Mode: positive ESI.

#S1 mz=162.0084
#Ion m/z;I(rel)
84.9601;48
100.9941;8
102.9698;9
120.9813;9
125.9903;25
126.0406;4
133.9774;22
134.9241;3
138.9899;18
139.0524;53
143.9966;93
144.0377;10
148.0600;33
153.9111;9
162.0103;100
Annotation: Likely inorganic or metal-containing ion. A better scan would help confirm this. Estimated probability 0.70. tR 2.0 min.

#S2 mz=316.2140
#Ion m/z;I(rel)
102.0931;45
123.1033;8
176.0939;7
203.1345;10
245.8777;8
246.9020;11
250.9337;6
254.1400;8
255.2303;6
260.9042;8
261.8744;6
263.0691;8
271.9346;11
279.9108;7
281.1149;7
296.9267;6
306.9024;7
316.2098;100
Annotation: Best ion formula, uncertain: C16H30NO5+. A better scan would help confirm this. tR 2.2 min.

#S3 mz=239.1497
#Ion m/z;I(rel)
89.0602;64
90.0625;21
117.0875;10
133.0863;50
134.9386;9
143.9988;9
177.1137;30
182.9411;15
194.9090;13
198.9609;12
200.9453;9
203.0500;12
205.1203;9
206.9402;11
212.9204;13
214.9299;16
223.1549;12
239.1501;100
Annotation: Composition C10H23O6+; not identified further. A better scan would help confirm this. tR 1.8 min.

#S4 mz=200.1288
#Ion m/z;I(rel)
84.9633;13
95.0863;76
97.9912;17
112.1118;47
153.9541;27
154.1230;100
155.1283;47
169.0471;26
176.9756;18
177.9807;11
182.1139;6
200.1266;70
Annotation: C10H18NO3+; most likely C10H17NO3 as [M+H]+. No structure assigned. Likely class: Carboxylic acids and derivatives. A better scan would help confirm this. Estimated probability 0.91. tR 2.1 min.
Peaks: 200.1266: C10H18NO3+ precursor; 154.1230: C9H16NO+ loss of CH2O2; 112.1118: C7H14N+ loss of C3H4O3; 95.0863: C7H11+
Structure candidates for C10H17NO3 [M+H]+, most likely first: 0.25 4-(acetamidomethyl)cyclohexane-1-carboxylic acid, CC(=O)NCC1CCC(C(=O)O)CC1; 0.06 1-acetamido-4-methylcyclohexane-1-carboxylic acid, CC(=O)NC1(C(=O)O)CCC(C)CC1; 0.05 2-acetamido-2-cyclohexylacetic acid, CC(=O)NC(C(=O)O)C1CCCCC1; 0.64 other

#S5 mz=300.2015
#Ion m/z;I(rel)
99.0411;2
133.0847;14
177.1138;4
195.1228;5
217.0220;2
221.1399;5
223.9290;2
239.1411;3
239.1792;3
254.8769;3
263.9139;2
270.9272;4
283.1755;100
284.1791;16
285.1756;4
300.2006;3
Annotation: Best ion formula, uncertain: C12H30NO7+. Another ion of the same compound would help confirm this. Estimated probability 0.73. tR 2.0 min.
Peaks: 300.2006: C12H30NO7+ precursor; 283.1755: C12H27O7+ loss of NH3; 221.1399: C10H21O5+ loss of C2H9NO2; 195.1228: C8H19O5+; 133.0847: C6H13O3+

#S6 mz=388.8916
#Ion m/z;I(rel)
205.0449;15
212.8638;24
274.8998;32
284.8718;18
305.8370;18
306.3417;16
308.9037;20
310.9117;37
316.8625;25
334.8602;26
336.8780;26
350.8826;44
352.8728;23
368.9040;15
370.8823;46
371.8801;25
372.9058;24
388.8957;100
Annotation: Losses from the precursor: H2O to 370.8823, 2 H2O to 352.8728, 3 H2O to 334.8602. tR 1.5 min.

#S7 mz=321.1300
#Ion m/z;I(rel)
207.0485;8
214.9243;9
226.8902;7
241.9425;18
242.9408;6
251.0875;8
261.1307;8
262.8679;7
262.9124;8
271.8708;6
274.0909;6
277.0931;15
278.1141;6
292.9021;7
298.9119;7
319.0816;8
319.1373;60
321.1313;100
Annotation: Best ion formula, uncertain: C12H26KO7+. Another ion of the same compound would help confirm this. tR 2.1 min.

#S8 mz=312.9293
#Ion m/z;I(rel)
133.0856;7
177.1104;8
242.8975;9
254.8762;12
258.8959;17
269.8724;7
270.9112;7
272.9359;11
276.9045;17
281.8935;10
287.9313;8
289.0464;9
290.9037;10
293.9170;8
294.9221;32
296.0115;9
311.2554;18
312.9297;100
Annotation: Likely inorganic or metal-containing ion. A better scan would help confirm this. Estimated probability 0.70. tR 1.9 min.

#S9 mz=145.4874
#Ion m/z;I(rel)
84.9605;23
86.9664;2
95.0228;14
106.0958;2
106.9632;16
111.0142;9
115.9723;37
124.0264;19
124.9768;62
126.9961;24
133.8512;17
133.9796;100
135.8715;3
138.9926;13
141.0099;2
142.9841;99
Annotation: Likely inorganic or metal-containing ion. Estimated probability 0.80. tR 1.7 min.

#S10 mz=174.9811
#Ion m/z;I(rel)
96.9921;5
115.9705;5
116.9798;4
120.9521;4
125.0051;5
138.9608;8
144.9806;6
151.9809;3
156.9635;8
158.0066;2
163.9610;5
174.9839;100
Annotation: Likely inorganic or metal-containing ion. A better scan would help confirm this. Estimated probability 0.75. tR 2.2 min.

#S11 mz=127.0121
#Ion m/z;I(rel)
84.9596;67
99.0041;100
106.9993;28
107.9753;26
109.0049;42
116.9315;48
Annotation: Likely inorganic or metal-containing ion. A better scan would help confirm this. Estimated probability 0.72. tR 1.6 min.

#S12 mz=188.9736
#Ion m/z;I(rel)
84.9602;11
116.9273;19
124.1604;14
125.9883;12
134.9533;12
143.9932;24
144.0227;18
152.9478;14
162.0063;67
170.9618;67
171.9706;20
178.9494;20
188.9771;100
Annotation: Likely inorganic or metal-containing ion. A better scan would help confirm this. Estimated probability 0.78. tR 1.7 min.

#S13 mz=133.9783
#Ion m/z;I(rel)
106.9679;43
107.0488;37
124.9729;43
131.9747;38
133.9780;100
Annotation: Likely inorganic or metal-containing ion. Estimated probability 0.80. tR 2.2 min.

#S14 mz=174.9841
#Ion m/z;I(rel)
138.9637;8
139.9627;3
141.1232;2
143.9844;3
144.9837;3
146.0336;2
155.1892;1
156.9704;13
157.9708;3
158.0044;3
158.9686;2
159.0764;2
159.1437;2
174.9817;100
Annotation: Likely inorganic or metal-containing ion. A better scan would help confirm this. Estimated probability 0.75. tR 2.3 min.

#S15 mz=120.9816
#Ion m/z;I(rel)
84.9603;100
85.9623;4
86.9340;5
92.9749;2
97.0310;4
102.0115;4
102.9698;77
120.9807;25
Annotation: Likely inorganic or metal-containing ion. A better scan would help confirm this. Estimated probability 0.76. tR 2.4 min.

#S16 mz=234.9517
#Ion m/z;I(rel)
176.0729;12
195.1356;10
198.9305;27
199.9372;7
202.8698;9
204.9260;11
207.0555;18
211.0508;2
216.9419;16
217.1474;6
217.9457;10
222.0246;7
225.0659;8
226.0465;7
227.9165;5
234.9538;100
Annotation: Likely inorganic or metal-containing ion. A better scan would help confirm this. Estimated probability 0.78. tR 2.0 min.

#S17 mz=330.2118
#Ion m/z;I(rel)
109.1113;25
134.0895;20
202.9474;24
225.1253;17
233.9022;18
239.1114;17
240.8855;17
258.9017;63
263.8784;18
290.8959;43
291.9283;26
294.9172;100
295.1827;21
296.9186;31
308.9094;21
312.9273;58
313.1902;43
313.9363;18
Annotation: Best ion formula, uncertain: C13H32NO8+. Another ion of the same compound would help confirm this. Much of the strong signal is not assigned to this ion. tR 2.0 min.

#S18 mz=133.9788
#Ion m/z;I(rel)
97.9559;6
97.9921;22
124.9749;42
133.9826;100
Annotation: Likely inorganic or metal-containing ion. A better scan would help confirm this. Estimated probability 0.77. tR 1.6 min.

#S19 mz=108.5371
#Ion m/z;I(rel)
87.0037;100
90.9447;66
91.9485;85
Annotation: Likely inorganic or metal-containing ion. A better scan would help confirm this. Estimated probability 0.78. tR 2.0 min.

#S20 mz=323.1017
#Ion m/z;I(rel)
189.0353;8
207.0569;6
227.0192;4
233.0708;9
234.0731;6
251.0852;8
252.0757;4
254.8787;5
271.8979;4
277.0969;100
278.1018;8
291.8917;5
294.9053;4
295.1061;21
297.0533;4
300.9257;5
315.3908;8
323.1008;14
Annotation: Best ion formula, uncertain: C18H15N2O4+. A better scan would help confirm this. Estimated probability 0.69. tR 1.7 min.
Peaks: 323.1008: C18H15N2O4+ precursor; 295.1061: C17H15N2O3+ loss of CO; 277.0969: C17H13N2O2+ loss of CH2O2; 233.0708: C15H9N2O+ loss of C3H6O3; 207.0569: C13H7N2O+
Structure candidates for C18H14N2O4 [M+H]+, most likely first: 0.12 CC(C(=O)O)N1C(=O)c2ccccc2N2C(=O)c3ccccc3C21 (in silico); 0.88 other

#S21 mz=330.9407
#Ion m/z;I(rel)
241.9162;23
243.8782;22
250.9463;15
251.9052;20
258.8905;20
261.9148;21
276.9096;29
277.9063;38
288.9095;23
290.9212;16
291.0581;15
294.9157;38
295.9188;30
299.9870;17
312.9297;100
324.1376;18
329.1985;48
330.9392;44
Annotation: Losses from the precursor: H2O to 312.9297, 3 H2O to 276.9096. tR 1.7 min.

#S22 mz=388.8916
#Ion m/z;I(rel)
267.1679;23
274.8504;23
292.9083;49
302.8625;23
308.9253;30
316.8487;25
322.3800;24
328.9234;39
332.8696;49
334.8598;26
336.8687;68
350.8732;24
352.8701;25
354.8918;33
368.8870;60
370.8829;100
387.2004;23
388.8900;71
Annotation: Losses from the precursor: H2O to 370.8829, HF to 368.8870, 3 H2O to 334.8598, HPO3 to 308.9253. tR 2.3 min.

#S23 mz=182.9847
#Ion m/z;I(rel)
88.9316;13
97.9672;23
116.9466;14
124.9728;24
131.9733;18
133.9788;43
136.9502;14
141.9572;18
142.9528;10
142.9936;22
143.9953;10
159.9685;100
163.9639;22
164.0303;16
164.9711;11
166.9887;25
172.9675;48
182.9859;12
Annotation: Likely inorganic or metal-containing ion. A better scan would help confirm this. Estimated probability 0.68. tR 1.6 min.

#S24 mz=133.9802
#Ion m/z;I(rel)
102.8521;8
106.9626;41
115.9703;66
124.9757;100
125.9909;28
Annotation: Likely inorganic or metal-containing ion. A better scan would help confirm this. Estimated probability 0.77. tR 2.2 min.

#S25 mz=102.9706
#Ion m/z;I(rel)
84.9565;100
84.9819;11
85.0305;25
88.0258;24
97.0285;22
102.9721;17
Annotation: Likely inorganic or metal-containing ion. A better scan would help confirm this. Estimated probability 0.78. tR 2.2 min.

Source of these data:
Organism or sample type: Homo sapiens
Instrument: maXis
Study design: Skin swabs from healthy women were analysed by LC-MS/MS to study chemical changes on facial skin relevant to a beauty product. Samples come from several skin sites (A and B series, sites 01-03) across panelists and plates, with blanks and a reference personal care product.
Extract: ethanol-water 1:1
Method: C18 reverse phase, ESI positive, maXis
Clinical group: healthy
Material: facial skin swab
Title: Shiseido skin samples
